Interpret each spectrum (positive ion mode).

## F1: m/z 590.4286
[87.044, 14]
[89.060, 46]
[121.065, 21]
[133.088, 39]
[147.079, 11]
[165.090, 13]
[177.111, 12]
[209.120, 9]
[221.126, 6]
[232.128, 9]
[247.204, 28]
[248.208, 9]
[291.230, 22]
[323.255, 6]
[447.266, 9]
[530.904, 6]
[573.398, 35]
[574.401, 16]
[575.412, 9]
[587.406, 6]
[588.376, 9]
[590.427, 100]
Assigned ions: 573.398 C31H57O9+, 291.230 C19H31O2+, 247.204 C17H27O+, 121.065 C8H9O+. Tentative composition C31H60NO9+. (p = 0.79). Elutes at 387 s.

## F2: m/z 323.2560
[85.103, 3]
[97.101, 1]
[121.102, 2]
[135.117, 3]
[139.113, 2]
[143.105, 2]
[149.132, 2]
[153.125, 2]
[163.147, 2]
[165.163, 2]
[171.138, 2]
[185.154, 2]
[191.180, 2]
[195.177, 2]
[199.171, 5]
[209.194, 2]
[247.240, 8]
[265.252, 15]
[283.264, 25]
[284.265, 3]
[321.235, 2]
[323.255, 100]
Tentative composition C18H36NaO3+. (p = 0.85). Elutes at 392 s.

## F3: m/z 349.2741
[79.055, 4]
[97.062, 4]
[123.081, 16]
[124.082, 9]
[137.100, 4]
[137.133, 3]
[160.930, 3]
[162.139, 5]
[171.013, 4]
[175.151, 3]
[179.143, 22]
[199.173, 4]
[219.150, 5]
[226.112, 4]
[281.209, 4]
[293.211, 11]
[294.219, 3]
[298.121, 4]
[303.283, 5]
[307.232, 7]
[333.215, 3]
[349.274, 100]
Losses from the precursor: C4H8 to 293.211. Peaks explained: 293.211 C18H29O3+, 179.143 C12H19O+, 123.081 C8H11O+. Tentative composition C22H37O3+. Elutes at 394 s.

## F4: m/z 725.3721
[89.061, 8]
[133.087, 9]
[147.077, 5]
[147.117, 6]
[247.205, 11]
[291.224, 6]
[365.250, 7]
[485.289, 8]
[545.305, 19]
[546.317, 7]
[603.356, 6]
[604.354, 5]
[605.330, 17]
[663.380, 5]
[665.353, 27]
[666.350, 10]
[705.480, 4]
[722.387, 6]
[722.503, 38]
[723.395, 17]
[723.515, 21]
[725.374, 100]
Losses from the precursor: C6H12O6 to 545.305. Tentative composition C35H58NaO14+. This scan alone may not settle the call. (p = 0.83). Elutes at 387 s.

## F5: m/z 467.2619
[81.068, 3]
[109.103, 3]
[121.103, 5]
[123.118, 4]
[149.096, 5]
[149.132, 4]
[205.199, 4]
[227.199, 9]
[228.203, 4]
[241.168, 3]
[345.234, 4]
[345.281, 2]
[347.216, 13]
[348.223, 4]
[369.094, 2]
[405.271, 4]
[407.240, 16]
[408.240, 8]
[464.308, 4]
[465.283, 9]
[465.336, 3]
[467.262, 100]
Losses from the precursor: C2H4O2 to 407.240. Tentative composition C23H40NaO8+. This scan alone may not settle the call. Elutes at 386 s.

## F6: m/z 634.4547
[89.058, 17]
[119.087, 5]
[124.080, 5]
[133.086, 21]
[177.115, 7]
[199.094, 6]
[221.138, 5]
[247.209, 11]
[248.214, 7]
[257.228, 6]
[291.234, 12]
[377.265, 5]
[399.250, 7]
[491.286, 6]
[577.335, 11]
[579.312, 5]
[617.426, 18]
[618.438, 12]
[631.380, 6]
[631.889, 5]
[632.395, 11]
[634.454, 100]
Losses from the precursor: NH3 to 617.426. Ion formula C33H64NO10+; adduct and structure open. This scan alone may not settle the call. Elutes at 387 s.

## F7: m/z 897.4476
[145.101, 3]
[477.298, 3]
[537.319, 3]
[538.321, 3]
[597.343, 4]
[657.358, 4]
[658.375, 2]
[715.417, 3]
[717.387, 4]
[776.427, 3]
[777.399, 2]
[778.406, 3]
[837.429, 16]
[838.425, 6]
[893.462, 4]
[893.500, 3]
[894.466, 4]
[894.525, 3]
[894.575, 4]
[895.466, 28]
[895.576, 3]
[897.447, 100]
Losses from the precursor: C2H4O2 to 837.429. Tentative composition C43H70NaO18+. This scan alone may not settle the call. Elutes at 395 s.

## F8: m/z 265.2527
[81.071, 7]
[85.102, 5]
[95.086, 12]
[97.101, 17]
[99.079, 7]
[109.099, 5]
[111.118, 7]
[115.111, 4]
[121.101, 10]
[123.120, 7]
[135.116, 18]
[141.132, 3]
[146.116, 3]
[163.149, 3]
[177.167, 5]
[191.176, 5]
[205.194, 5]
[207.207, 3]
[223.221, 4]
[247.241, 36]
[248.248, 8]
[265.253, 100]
Losses from the precursor: H2O to 247.241. Assigned ions: 247.241 C18H31+, 135.116 C10H15+, 97.101 C7H13+. Ion formula C18H33O+; adduct and structure open. Class: Fatty Acyls. (p = 1.00). Elutes at 391 s.

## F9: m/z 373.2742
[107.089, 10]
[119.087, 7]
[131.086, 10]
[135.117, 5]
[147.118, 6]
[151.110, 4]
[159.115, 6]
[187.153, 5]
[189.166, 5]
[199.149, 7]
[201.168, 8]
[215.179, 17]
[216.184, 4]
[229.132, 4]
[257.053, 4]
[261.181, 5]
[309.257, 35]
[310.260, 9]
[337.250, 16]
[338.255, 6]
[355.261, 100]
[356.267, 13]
Losses from the precursor: CH2O2 + H2O to 309.257. Ion formula C24H37O3+; adduct and structure open. This scan alone may not settle the call. (p = 0.97). Elutes at 398 s.

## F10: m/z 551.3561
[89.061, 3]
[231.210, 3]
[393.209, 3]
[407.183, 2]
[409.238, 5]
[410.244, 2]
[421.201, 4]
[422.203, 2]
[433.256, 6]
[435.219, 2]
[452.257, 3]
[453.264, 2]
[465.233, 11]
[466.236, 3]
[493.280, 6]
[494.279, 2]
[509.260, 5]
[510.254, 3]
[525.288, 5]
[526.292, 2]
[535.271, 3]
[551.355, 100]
Tentative composition C31H51O8+. This scan alone may not settle the call. Elutes at 388 s.

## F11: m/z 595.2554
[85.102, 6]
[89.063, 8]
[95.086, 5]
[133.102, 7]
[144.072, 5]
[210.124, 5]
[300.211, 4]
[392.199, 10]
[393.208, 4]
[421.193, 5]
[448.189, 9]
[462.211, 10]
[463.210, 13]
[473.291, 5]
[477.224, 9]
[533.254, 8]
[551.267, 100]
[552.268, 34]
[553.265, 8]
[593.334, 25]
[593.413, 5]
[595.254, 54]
Losses from the precursor: CO2 to 551.267, C5H8O4 to 463.210. Small ions: 95.086 C7H11+, 85.102 C6H13+. No formula scored well. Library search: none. Elutes at 395 s.

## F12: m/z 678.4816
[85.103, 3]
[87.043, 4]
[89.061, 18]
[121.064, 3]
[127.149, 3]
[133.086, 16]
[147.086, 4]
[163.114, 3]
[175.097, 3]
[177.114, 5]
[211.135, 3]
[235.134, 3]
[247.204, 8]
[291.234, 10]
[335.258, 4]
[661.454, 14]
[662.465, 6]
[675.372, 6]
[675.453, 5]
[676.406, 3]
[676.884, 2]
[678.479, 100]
Losses from the precursor: NH3 to 661.454. Main product ions: 661.454 C35H65O11+, 247.204 C17H27O+, 133.086 C6H13O3+. Tentative composition C35H68NO11+. Elutes at 386 s.

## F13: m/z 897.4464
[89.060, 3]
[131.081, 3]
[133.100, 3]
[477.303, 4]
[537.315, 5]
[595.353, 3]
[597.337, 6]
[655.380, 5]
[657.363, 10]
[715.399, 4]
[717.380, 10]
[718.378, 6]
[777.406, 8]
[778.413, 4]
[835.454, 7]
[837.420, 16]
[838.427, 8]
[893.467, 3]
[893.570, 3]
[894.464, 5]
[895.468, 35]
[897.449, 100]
Losses from the precursor: C2H4O2 to 837.420, C6H12O6 to 717.380. Tentative composition C43H70NaO18+. This scan alone may not settle the call. (p = 0.78). Elutes at 394 s.

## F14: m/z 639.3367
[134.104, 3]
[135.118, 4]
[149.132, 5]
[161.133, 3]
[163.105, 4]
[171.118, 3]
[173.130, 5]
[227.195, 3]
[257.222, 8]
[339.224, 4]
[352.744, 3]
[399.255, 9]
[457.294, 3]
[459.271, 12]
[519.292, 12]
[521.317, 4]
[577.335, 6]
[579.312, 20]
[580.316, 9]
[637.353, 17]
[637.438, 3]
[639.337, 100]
Losses from the precursor: C2H4O2 to 579.312, C6H12O6 to 459.271. Tentative composition C31H52NaO12+. This scan alone may not settle the call. Elutes at 395 s.

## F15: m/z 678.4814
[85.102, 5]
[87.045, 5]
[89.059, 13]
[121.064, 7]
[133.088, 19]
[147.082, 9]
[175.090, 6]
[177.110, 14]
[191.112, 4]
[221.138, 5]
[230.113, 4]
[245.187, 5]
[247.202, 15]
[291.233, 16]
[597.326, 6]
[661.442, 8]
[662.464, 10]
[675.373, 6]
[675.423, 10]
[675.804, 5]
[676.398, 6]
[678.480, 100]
Fragments: 291.233 C19H31O2+, 121.064 C8H9O+, 89.059 C4H9O2+, 85.102 C6H13+. Tentative composition C35H68NO11+. Elutes at 388 s.

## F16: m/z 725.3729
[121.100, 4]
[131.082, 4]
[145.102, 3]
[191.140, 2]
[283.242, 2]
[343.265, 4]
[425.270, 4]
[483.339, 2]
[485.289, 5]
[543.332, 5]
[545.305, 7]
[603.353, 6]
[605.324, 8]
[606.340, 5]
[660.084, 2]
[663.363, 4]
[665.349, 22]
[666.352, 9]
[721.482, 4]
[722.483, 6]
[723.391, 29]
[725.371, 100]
Losses from the precursor: C2H4O2 to 665.349. Tentative composition C35H58NaO14+. This scan alone may not settle the call. Elutes at 396 s.

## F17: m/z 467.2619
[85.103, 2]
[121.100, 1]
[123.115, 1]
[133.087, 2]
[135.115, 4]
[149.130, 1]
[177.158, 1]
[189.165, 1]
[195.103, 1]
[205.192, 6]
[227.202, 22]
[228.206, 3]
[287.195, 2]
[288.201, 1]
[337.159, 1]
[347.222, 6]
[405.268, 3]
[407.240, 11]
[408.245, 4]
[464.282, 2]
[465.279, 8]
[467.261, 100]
Losses from the precursor: C2H4O2 to 407.240. Tentative composition C23H40NaO8+. This scan alone may not settle the call. Elutes at 385 s.

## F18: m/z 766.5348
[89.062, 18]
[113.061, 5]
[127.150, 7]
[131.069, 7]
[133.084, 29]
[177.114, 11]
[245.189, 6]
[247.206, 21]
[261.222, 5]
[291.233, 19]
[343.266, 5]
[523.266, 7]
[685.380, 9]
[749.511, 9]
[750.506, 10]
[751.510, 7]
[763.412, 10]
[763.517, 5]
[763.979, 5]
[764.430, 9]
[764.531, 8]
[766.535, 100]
Tentative composition C39H76NO13+. This scan alone may not settle the call. Elutes at 386 s.

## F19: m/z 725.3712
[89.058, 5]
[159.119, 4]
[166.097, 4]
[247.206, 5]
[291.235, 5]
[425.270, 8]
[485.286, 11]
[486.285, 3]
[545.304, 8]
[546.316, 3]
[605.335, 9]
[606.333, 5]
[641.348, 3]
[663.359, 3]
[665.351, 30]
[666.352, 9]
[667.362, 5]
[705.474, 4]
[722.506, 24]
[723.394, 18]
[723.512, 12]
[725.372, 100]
Losses from the precursor: C2H4O2 to 665.351. Tentative composition C35H58NaO14+. This scan alone may not settle the call. Elutes at 387 s.

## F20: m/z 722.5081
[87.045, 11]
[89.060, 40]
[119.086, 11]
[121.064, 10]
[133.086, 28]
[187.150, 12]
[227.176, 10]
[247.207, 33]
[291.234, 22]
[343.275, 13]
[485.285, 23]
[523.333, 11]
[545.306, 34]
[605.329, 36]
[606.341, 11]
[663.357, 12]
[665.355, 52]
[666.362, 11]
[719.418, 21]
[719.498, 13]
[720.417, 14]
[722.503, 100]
Ion formula C37H72NO12+; adduct and structure open. This scan alone may not settle the call. Elutes at 387 s.

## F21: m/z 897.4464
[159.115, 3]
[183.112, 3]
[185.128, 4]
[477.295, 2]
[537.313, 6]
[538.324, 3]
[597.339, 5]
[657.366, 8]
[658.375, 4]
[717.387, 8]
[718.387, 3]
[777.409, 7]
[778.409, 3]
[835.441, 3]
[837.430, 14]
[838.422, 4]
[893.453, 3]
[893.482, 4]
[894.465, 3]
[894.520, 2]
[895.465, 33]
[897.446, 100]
Tentative composition C43H70NaO18+. This scan alone may not settle the call. (p = 0.78). Elutes at 394 s.

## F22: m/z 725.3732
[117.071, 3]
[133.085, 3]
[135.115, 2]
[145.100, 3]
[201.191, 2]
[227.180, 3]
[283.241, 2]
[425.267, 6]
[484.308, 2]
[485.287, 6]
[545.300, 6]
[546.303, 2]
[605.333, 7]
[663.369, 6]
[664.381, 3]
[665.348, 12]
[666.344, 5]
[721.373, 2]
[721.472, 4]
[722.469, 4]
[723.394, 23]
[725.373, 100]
Losses from the precursor: C2H4O2 to 665.348. Tentative composition C35H58NaO14+. This scan alone may not settle the call. Elutes at 397 s.

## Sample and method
Sample origin: Homo sapiens
Acquired on: maXis impact HD
Extract: 90% ethanol-water
Method: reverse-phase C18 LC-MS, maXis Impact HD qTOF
Material: stool (fecal swab)
Project: American Gut Phase 1 - Metabolomics
Accession: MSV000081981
